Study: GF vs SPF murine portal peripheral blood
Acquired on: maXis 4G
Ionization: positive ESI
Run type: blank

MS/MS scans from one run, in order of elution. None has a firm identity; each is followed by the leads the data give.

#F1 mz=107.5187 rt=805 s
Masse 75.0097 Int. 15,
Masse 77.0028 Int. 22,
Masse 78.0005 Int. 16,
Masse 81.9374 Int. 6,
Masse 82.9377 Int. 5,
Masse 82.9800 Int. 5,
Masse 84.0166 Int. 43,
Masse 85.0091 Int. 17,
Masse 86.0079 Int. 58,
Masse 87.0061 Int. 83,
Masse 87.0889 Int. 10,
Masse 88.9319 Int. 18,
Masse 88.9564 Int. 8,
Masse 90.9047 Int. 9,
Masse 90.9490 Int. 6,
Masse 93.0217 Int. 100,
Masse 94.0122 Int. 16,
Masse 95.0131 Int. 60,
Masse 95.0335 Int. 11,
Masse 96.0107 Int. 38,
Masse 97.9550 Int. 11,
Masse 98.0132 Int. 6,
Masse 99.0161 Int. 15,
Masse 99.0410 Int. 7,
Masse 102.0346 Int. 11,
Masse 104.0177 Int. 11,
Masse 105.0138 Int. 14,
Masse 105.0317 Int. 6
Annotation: Unknown.

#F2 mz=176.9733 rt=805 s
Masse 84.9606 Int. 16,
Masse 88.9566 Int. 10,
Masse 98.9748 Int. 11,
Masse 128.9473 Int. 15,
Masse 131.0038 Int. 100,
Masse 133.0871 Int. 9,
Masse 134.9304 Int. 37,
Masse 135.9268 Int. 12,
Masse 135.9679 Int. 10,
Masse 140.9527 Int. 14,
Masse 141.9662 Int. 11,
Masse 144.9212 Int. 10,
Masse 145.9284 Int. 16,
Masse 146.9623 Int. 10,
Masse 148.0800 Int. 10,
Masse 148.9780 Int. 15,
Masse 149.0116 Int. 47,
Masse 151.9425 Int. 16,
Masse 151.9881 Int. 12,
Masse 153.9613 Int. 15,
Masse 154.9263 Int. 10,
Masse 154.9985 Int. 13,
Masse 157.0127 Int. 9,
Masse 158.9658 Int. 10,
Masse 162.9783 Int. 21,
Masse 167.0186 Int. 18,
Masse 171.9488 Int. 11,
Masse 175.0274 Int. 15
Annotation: Likely inorganic or metal-containing ion.

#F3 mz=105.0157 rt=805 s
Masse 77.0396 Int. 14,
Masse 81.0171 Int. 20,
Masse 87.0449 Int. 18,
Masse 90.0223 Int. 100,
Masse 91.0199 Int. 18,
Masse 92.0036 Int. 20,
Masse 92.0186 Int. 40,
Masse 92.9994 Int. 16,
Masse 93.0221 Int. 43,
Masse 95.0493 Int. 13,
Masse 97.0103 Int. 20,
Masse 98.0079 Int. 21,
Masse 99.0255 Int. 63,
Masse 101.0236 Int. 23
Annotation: Unknown.

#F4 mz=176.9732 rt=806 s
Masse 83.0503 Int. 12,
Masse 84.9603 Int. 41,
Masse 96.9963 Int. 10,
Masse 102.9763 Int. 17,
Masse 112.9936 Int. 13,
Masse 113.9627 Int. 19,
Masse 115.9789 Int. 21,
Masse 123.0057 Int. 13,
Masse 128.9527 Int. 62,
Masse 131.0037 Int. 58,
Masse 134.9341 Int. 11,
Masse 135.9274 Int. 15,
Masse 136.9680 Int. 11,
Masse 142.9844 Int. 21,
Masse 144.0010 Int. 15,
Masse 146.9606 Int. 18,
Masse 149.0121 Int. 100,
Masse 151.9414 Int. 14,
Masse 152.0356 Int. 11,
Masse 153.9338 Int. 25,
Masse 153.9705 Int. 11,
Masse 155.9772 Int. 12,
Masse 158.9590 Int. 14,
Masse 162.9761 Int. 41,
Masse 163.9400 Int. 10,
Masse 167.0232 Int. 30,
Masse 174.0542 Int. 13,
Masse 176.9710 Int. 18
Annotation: Likely inorganic or metal-containing ion.

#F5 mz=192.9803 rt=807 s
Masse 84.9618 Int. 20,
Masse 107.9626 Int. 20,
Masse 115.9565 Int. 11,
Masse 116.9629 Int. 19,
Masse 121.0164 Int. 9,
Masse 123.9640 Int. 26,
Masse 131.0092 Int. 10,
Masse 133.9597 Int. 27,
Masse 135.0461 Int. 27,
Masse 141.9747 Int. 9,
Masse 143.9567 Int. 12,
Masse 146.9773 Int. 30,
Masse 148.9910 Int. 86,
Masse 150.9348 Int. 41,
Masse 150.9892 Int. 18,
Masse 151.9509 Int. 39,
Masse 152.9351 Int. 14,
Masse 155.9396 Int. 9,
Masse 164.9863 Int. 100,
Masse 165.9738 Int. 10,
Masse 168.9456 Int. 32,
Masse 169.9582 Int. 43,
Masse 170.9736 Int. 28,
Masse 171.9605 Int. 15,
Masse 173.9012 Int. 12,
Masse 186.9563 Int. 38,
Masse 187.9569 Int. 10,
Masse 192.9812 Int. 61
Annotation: Likely inorganic or metal-containing ion.

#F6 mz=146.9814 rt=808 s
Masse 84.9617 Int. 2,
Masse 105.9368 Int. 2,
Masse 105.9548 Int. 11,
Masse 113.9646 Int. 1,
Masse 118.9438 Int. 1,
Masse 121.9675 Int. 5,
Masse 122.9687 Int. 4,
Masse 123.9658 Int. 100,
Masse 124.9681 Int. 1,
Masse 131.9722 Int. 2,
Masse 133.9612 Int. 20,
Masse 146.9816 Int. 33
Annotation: Likely inorganic or metal-containing ion.

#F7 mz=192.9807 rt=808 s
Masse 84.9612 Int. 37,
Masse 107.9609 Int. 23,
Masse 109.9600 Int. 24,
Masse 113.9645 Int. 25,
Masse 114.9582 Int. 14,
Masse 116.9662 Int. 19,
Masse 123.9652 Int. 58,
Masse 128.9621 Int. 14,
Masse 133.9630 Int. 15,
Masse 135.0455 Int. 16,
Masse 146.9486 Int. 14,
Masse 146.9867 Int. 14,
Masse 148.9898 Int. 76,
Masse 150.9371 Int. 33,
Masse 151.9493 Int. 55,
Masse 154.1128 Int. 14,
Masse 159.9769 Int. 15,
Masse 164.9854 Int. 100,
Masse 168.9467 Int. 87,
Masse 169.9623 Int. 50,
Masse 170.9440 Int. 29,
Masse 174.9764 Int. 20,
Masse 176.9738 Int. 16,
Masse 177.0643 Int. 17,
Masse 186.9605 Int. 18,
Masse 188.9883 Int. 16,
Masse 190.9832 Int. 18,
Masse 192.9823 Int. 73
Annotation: Likely inorganic or metal-containing ion.

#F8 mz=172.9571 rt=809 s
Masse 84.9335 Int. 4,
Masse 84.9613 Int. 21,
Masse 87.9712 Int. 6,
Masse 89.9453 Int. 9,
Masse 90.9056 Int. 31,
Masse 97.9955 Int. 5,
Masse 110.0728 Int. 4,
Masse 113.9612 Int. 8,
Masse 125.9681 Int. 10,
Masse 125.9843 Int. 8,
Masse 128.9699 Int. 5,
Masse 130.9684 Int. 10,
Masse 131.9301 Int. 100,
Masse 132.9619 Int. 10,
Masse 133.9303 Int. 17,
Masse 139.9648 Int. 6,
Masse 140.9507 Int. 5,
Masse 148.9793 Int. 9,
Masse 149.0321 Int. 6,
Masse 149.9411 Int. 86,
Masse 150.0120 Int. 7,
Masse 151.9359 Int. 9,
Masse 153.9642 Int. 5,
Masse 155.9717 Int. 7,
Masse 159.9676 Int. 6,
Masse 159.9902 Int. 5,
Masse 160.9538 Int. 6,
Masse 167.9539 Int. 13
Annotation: Likely inorganic or metal-containing ion.

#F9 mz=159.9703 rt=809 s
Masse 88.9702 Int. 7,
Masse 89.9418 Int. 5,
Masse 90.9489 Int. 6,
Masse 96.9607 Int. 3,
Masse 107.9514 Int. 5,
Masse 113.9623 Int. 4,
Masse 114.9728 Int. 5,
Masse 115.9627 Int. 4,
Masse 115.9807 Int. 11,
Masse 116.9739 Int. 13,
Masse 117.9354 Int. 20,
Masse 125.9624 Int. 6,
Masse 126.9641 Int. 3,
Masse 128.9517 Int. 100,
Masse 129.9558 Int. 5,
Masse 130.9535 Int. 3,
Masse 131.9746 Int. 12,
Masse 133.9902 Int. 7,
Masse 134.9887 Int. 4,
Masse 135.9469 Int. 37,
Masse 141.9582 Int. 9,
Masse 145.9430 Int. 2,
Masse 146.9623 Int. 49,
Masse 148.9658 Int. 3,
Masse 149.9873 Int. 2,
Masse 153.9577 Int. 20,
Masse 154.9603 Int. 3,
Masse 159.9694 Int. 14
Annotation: Likely inorganic or metal-containing ion.

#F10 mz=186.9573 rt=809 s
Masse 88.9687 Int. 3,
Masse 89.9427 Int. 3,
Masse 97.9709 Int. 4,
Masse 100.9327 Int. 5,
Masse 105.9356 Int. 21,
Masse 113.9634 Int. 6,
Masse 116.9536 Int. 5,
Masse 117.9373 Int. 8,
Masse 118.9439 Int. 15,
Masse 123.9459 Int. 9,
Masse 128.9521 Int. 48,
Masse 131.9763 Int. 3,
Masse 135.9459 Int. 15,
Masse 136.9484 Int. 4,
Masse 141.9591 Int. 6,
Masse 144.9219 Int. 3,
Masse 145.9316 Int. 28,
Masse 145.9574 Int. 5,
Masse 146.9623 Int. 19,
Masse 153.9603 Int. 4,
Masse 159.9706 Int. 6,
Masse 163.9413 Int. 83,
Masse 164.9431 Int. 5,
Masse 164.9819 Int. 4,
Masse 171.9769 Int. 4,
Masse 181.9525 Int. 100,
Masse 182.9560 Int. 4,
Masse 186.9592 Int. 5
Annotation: Likely inorganic or metal-containing ion.

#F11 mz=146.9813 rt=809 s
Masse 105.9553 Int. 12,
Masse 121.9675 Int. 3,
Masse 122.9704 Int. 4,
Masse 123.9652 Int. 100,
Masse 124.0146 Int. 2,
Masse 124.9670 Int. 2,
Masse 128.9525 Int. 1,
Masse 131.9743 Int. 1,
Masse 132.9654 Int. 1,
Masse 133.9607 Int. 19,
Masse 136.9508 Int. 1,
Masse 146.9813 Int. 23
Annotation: Likely inorganic or metal-containing ion.

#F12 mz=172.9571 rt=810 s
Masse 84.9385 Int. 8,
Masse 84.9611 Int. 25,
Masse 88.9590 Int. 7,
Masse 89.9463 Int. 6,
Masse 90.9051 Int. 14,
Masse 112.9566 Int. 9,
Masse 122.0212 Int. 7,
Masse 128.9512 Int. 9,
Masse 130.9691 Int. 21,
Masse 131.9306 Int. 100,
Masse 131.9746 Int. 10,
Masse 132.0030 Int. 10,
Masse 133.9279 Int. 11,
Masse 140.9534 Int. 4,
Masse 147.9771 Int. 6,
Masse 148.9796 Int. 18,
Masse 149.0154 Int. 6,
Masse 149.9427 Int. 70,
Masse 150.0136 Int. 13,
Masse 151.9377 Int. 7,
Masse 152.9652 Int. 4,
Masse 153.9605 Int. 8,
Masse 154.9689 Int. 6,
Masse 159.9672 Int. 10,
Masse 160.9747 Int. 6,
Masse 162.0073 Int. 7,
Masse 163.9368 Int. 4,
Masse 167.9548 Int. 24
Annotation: Likely inorganic or metal-containing ion.

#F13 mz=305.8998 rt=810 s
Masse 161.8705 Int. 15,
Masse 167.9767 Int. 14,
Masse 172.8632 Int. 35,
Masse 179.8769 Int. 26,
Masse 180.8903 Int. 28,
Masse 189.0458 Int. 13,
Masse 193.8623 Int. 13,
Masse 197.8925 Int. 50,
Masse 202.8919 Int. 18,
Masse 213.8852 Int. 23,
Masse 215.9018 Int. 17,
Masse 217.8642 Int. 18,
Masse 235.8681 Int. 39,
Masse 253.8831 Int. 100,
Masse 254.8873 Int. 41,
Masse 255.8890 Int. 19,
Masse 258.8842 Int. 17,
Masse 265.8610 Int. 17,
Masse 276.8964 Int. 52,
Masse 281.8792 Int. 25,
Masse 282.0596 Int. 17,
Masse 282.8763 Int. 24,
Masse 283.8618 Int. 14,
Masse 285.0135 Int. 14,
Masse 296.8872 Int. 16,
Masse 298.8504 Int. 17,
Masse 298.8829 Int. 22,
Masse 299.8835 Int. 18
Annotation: Likely inorganic or metal-containing ion.

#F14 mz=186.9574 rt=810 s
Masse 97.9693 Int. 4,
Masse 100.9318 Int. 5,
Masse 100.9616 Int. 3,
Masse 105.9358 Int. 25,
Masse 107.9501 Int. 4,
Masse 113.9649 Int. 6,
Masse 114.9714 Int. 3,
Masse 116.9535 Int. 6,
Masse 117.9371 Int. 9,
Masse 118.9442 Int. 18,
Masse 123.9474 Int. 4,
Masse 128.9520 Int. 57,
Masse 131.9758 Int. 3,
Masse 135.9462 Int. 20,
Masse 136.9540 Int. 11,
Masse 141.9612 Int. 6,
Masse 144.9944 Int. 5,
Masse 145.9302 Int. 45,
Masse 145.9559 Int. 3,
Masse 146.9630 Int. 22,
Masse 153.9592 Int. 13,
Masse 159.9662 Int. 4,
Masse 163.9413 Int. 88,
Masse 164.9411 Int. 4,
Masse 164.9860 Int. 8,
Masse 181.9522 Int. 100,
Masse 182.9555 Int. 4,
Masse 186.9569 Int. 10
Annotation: Likely inorganic or metal-containing ion.

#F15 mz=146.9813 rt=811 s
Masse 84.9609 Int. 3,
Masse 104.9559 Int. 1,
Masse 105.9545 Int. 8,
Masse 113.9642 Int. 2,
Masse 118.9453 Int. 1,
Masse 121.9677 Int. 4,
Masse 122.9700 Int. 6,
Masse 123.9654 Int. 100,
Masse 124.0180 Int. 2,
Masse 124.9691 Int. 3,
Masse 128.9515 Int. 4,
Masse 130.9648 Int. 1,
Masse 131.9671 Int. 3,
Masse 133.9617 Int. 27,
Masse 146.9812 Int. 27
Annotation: Likely inorganic or metal-containing ion.
